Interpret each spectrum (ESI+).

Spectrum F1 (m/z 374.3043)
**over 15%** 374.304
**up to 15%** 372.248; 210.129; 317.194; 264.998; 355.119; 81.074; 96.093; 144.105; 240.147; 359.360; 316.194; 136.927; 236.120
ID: Tentative composition C22H41NNaO2+. Another ion of the same compound would help confirm this. tR 6.9 min.

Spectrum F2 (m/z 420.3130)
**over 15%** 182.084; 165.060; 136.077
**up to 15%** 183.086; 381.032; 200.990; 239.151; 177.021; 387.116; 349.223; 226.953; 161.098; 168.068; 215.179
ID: Tentative composition C25H42NO4+. Much of the strong signal is not assigned to this ion. tR 6.7 min.

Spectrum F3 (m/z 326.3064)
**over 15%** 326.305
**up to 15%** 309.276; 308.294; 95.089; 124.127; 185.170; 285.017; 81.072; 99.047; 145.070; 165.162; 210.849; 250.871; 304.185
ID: The ion is C20H40NO2+. tR 6.8 min.

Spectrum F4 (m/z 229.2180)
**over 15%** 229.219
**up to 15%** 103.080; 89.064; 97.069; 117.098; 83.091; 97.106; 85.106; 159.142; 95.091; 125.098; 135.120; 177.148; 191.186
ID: No confident match or formula. tR 6.8 min.

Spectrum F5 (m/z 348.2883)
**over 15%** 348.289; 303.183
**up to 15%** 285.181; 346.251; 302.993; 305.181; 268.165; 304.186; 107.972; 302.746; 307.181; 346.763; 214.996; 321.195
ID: Tentative composition C22H38NO2+. A better scan would help confirm this. tR 6.8 min.

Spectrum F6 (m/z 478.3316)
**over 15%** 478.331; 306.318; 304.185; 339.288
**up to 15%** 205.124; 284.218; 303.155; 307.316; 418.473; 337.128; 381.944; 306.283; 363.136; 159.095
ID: Tentative composition C24H49NO6P+. A better scan would help confirm this. tR 6.8 min.

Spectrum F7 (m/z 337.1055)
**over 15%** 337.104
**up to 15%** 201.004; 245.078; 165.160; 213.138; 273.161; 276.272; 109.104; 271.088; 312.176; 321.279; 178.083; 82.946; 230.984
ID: The ion is C18H18NaO5+. Another ion of the same compound would help confirm this. tR 6.7 min.

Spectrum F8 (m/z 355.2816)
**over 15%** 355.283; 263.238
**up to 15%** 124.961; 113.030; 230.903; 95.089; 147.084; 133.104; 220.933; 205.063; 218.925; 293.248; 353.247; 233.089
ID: Tentative composition C21H39O4+. A better scan would help confirm this. tR 6.7 min.

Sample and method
Sample origin: Homo sapiens
Acquired on: impact
Time: day 0
Method: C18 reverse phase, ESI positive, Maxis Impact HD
Material: feces
Clinical group: healthy
Extract: ethanol-water (9:1)
Project: Malawi Legume Study
Accession: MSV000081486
